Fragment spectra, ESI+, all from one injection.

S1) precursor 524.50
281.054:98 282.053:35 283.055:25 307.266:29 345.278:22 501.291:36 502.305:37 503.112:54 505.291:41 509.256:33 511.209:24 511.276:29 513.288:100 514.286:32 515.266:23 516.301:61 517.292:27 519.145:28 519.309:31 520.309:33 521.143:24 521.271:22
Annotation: Likely siloxane background ion. A better scan would help confirm this. Estimated probability 0.93. Elutes at 15.1 min.

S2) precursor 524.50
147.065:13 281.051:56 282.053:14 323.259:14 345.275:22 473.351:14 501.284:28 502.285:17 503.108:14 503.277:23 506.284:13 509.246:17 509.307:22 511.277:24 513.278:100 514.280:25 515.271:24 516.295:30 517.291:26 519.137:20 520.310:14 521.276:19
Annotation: Likely siloxane background ion. A better scan would help confirm this. Estimated probability 0.93. Elutes at 15.0 min.

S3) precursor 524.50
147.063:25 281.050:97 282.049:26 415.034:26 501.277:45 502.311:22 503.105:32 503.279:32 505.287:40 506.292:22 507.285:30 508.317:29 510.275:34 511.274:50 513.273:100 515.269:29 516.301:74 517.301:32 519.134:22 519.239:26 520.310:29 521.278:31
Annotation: Likely siloxane background ion. A better scan would help confirm this. Estimated probability 0.93. Elutes at 15.1 min.

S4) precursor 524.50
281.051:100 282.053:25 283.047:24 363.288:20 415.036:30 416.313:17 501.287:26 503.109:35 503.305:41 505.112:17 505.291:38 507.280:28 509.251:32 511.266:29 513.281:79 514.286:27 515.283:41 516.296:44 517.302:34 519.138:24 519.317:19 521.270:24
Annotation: Likely siloxane background ion. A better scan would help confirm this. Estimated probability 0.93. Elutes at 15.1 min.

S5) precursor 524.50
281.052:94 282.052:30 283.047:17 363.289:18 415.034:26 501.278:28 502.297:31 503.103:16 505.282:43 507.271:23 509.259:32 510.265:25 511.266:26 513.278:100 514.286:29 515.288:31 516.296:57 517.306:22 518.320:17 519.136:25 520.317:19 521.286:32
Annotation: Likely siloxane background ion. A better scan would help confirm this. Estimated probability 0.93. Elutes at 15.0 min.

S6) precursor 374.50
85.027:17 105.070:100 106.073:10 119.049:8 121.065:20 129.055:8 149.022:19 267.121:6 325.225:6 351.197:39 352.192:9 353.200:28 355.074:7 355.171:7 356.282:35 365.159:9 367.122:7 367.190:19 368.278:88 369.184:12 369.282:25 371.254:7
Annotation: Likely siloxane background ion. A better scan would help confirm this. Estimated probability 0.93. Elutes at 14.9 min.

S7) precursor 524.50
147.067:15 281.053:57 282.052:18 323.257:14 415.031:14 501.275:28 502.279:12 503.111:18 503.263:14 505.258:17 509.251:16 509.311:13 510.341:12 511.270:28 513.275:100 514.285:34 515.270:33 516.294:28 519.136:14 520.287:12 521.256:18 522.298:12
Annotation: Likely siloxane background ion. A better scan would help confirm this. Estimated probability 0.93. Elutes at 14.9 min.

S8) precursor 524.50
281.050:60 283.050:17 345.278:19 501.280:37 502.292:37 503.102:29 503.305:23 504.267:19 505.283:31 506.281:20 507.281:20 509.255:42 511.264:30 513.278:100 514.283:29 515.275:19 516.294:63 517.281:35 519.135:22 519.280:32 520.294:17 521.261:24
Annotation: Likely siloxane background ion. A better scan would help confirm this. Estimated probability 0.93. Elutes at 15.1 min.

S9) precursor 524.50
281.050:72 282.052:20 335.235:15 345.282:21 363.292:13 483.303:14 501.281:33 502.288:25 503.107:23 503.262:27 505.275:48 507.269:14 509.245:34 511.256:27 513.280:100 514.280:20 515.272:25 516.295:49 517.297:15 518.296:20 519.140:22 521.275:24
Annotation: Likely siloxane background ion. A better scan would help confirm this. Estimated probability 0.93. Elutes at 15.0 min.

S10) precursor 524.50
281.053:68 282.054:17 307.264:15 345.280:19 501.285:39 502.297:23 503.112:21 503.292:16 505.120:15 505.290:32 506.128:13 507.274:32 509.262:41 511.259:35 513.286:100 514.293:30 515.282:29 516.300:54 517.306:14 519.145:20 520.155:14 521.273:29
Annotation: Likely siloxane background ion. A better scan would help confirm this. Estimated probability 0.93. Elutes at 15.1 min.

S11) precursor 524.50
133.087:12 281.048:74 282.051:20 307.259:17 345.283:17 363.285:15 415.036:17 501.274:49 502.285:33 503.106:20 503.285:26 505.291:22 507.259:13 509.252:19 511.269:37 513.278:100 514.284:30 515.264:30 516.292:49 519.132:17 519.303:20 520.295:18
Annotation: Likely siloxane background ion. A better scan would help confirm this. Estimated probability 0.93. Elutes at 15.0 min.

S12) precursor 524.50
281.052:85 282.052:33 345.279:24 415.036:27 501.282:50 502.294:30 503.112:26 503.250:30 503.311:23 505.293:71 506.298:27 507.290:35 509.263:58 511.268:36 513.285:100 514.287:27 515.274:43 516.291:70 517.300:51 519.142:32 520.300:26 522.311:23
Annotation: Likely siloxane background ion. A better scan would help confirm this. Estimated probability 0.93. Elutes at 15.1 min.

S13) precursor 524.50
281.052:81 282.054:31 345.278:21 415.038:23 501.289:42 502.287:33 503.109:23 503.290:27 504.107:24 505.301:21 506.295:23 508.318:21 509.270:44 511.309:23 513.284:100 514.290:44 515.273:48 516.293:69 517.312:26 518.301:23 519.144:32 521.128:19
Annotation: Likely siloxane background ion. A better scan would help confirm this. Estimated probability 0.93. Elutes at 15.1 min.

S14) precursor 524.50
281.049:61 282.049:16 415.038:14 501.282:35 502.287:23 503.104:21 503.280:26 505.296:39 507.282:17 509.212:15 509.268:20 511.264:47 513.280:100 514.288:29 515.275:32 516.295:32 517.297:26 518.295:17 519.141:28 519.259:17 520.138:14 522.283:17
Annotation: Likely siloxane background ion. A better scan would help confirm this. Estimated probability 0.93. Elutes at 15.0 min.

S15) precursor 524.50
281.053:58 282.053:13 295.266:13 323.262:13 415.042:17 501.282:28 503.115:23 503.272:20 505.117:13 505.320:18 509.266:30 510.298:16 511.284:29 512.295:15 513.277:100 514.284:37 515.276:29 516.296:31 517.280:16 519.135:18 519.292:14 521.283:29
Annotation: Likely siloxane background ion. A better scan would help confirm this. Estimated probability 0.93. Elutes at 14.9 min.

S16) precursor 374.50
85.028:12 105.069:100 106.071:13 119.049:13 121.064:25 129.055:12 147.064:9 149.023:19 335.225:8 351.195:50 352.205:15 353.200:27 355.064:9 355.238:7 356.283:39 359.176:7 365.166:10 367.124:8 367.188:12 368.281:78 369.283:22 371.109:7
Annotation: Likely siloxane background ion. A better scan would help confirm this. Estimated probability 0.93. Elutes at 14.9 min.

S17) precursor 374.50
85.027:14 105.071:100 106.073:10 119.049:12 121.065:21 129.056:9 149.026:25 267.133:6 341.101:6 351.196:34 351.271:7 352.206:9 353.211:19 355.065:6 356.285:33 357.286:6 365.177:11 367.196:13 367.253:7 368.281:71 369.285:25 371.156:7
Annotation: Likely siloxane background ion. A better scan would help confirm this. Estimated probability 0.93. Elutes at 14.9 min.

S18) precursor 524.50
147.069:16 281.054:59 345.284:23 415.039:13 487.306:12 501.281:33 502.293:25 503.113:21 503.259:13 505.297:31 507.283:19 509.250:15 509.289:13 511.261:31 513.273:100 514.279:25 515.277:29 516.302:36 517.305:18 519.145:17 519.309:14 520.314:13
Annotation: Likely siloxane background ion. A better scan would help confirm this. Estimated probability 0.93. Elutes at 15.0 min.

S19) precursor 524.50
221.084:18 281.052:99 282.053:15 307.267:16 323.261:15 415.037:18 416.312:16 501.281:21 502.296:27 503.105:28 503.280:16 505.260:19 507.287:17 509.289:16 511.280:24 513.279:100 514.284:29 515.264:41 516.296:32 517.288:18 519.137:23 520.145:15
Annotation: Likely siloxane background ion. A better scan would help confirm this. Estimated probability 0.93. Elutes at 15.0 min.

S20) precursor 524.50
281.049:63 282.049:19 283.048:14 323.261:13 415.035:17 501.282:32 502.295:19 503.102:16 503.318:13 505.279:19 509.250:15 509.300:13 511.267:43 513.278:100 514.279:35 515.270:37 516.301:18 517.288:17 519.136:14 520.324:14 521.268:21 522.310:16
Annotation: Likely siloxane background ion. A better scan would help confirm this. Estimated probability 0.93. Elutes at 14.9 min.

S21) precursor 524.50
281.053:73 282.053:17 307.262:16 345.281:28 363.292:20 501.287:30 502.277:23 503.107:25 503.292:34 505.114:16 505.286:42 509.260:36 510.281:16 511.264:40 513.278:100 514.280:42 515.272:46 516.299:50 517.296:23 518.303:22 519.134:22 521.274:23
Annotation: Likely siloxane background ion. A better scan would help confirm this. Estimated probability 0.93. Elutes at 15.0 min.

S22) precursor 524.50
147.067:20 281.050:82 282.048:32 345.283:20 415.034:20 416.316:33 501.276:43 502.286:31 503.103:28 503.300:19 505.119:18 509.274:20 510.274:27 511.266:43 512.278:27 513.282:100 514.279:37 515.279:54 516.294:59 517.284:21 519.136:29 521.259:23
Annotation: Likely siloxane background ion. A better scan would help confirm this. Estimated probability 0.93. Elutes at 15.0 min.

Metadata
Sample origin: Homo sapiens
Mass spectrometer: TripleTOF 5600+
This injection: material: serum; clinical group: NASH without carcinoma; method: SWATH positive mode
Dataset: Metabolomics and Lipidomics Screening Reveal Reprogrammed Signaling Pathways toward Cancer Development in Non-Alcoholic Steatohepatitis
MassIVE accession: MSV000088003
